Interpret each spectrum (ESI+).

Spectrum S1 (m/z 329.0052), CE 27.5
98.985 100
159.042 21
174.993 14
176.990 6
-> Ion formula probably C9H19Cl3O4P+. The selected precursor is its M+2 isotope peak. Eluted at 11.0 min.

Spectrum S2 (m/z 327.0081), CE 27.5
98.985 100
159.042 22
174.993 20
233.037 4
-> Ion formula probably C9H19Cl3O4P+. Eluted at 11.0 min.

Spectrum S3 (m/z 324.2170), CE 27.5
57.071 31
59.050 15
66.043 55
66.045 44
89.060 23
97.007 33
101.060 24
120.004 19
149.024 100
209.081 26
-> Ion C18H30NO4+, likely [M+NH4]+ of C18H26O4; structure open. Class: Benzene and substituted derivatives. (p = 0.88). Eluted at 11.0 min.
Annotated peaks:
- 57.071 C4H9+
- 59.050 C3H7O+
- 101.060 C5H9O2+
- 149.024 C8H5O3+
- 209.081 C11H13O4+
Chance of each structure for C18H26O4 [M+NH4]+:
- 4-O-heptyl 1-O-propyl benzene-1,4-dicarboxylate, CCCCCCCOC(=O)c1ccc(C(=O)OCCC)cc1 0.05
- 2-O-heptyl 1-O-propyl benzene-1,2-dicarboxylate, CCCCCCCOC(=O)c1ccccc1C(=O)OCCC 0.05
- not listed 0.90

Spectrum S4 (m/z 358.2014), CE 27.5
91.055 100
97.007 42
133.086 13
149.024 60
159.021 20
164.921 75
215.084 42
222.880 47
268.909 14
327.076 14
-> Ion formula probably C21H28NO4+. This scan alone may not settle the call. Much of the strong signal is not assigned to this ion. Eluted at 11.0 min.

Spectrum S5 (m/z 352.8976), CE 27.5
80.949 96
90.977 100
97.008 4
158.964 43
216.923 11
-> Likely inorganic or metal-containing ion. (p = 0.80). Eluted at 11.0 min.

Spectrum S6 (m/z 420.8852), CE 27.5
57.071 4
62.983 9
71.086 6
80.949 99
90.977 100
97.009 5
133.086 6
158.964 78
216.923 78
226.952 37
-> Likely inorganic or metal-containing ion. (p = 0.80). Eluted at 11.0 min.

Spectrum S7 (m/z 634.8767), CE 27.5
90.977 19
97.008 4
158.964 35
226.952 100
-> Likely inorganic or metal-containing ion. (p = 0.80). Eluted at 11.0 min.

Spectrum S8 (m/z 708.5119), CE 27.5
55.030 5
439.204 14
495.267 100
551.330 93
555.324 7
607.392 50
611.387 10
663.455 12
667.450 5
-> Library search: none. No confident formula. Precursor loses C2H7N to 663.455. Low-mass fragments fit 55.030 C2H3N2+. Eluted at 11.0 min.

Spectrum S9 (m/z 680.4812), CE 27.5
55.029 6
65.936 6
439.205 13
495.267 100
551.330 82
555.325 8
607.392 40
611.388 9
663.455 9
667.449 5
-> [M+NH4]+ of C42H63O4P; best candidate, uncertain: Tris(2,4-di-tert-butylphenyl)phosphate, CC(C)(C)c1ccc(OP(=O)(Oc2ccc(C(C)(C)C)cc2C(C)(C)C)Oc2ccc(C(C)(C)C)cc2C(C)(C)C)c(C(C)(C)C)c1. (p = 0.64). Eluted at 11.1 min.
Annotated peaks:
- 439.205 C26H32O4P+
- 495.267 C30H40O4P+
- 551.330 C34H48O4P+
- 607.392 C38H56O4P+ (loss of C4H11N)
- 663.455 C42H64O4P+ (loss of NH3)
Chance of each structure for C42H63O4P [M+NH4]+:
- Tris(2,4-di-tert-butylphenyl)phosphate, CC(C)(C)c1ccc(OP(=O)(Oc2ccc(C(C)(C)C)cc2C(C)(C)C)Oc2ccc(C(C)(C)C)cc2C(C)(C)C)c(C(C)(C)C)c1 0.64
- not listed 0.36

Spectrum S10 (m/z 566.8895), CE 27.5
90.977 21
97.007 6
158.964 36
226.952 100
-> Likely inorganic or metal-containing ion. (p = 0.80). Eluted at 11.1 min.

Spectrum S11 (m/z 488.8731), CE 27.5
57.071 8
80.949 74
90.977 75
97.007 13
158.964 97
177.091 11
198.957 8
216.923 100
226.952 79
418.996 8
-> Likely inorganic or metal-containing ion. (p = 0.80). Eluted at 11.1 min.

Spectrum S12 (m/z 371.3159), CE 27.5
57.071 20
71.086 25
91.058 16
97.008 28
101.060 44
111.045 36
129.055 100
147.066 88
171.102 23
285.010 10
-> [M+H]+ of C22H42O4, probably Di(2-ethylhexyl) adipate, CCCCC(CC)COC(=O)CCCCC(=O)OCC(CC)CCCC. (p = 0.86). Eluted at 11.1 min.
Annotated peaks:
- 57.071 C4H9+ from *CCCC
- 71.086 C5H11+
- 101.060 C5H9O2+
- 111.045 C6H7O2+
- 129.055 C6H9O3+
- 147.066 C6H11O4+
- 171.102 C9H15O3+
Chance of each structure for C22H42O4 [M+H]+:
- Di(2-ethylhexyl) adipate, CCCCC(CC)COC(=O)CCCCC(=O)OCC(CC)CCCC 0.86
- not listed 0.14

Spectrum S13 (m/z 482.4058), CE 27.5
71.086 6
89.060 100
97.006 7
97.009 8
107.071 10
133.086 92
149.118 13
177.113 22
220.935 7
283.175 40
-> Ion C25H56NO7+, likely [M+NH4]+ of C25H52O7; structure open. (p = 0.89). Eluted at 11.1 min.
Annotated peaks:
- 71.086 C5H11+
- 107.071 C4H11O3+
- 149.118 C7H17O3+
- 283.175 C12H27O7+
Chance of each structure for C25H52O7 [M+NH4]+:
- CCCCCCCCCCCCCOCCOCCOCCOCCOCCOCCO 0.27
- CCCCCCCCCCCC(C)OCCOCCOCCOCCOCCOCCO (in silico) 0.08
- not listed 0.65

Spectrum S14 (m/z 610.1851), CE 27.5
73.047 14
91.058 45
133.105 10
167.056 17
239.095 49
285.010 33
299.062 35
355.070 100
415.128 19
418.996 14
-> Likely siloxane background ion. (p = 0.95). Eluted at 11.1 min.

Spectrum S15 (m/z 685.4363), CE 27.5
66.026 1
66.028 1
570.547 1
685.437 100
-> Ion formula C42H63NaO4P+; adduct and structure open. This ion alone may not settle the call. Eluted at 11.1 min.

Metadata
Source: Homo sapiens
Mass spectrometer: Thermo Q Exactive Orbitrap
Study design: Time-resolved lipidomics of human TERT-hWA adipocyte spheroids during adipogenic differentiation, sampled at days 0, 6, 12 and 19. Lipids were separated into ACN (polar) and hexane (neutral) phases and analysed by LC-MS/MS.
Strain: TERT-hWA
Treatment: adipogenic differentiation cocktail
Time: day 0
Material: Adipocyte spheroids
Extract: ACN phase
Method: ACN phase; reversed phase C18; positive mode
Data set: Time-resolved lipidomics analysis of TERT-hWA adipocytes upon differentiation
